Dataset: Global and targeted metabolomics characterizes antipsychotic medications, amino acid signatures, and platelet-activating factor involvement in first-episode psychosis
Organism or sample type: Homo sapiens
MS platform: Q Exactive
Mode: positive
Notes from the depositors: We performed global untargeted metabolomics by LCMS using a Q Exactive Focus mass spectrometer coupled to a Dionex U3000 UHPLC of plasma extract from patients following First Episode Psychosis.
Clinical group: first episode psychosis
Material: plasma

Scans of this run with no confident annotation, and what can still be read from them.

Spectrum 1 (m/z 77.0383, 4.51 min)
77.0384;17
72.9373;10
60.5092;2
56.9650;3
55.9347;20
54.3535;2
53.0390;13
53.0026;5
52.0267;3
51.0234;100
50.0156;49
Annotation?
Tentatively Phenol, Oc1ccccc1 (C6H6O, [M+H-H2O]+). Confidence 0.68.
Structure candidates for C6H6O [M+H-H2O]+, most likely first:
  Phenol, Oc1ccccc1, p=68%
  none of these, p=32%
Assigned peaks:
  77.0384 precursor
  51.0234 C4H3+
  50.0156 C4H2+•

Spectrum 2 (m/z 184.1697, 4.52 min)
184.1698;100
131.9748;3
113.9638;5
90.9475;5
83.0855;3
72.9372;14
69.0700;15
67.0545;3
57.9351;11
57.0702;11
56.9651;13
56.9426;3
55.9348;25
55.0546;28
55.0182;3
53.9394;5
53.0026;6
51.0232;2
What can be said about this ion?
Ion formula C11H22NO+; adduct and structure open.

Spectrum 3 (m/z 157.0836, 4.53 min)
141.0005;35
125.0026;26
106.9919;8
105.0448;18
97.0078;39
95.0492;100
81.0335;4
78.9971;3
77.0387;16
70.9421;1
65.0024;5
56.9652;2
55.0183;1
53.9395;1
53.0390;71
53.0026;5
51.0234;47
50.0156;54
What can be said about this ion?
Ion formula probably C6H14NaO3+. This spectrum alone may not be enough to confirm it.

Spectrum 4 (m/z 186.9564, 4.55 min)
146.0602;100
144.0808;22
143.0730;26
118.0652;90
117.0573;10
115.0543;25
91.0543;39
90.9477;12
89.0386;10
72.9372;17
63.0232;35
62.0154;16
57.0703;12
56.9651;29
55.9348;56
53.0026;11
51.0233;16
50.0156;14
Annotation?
Reads as inorganic or metal-containing ion. A better scan would help confirm this. Confidence 0.78.

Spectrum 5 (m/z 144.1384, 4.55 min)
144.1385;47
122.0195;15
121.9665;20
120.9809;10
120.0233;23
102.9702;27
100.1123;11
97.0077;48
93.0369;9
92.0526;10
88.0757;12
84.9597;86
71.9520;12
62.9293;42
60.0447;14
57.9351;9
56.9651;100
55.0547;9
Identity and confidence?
Ion formula C8H18NO+; adduct and structure open. A better scan would help confirm this. Much of the strong signal is not assigned to this ion.

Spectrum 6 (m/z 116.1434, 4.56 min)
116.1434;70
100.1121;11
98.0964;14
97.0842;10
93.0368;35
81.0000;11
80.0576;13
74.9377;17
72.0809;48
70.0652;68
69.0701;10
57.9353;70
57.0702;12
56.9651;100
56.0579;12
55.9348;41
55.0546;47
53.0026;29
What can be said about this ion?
Mass differences fit C3H9N to 57.0702. By mass alone: 100.1121 C6H14N+, 72.0809 C4H10N+, 57.0702 C4H9+. Formula: undetermined. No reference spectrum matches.

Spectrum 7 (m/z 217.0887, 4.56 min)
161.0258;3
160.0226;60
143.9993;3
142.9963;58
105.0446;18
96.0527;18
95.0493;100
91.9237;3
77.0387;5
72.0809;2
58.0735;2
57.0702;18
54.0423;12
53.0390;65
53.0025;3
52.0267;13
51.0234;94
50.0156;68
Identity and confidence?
By mass alone: 95.0493 C6H7O+, 57.0702 C4H9+, 53.0390 C4H5+, 51.0234 C4H3+. Tentative formulas, best first: C10H17O3S+, score 0.20. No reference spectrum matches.

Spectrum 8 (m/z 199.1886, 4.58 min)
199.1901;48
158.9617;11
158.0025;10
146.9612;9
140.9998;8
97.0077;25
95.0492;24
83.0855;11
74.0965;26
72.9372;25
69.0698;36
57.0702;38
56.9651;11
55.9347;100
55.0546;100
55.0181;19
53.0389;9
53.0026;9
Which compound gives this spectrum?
By mass alone: 74.0965 C4H12N+. Formula: undetermined. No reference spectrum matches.
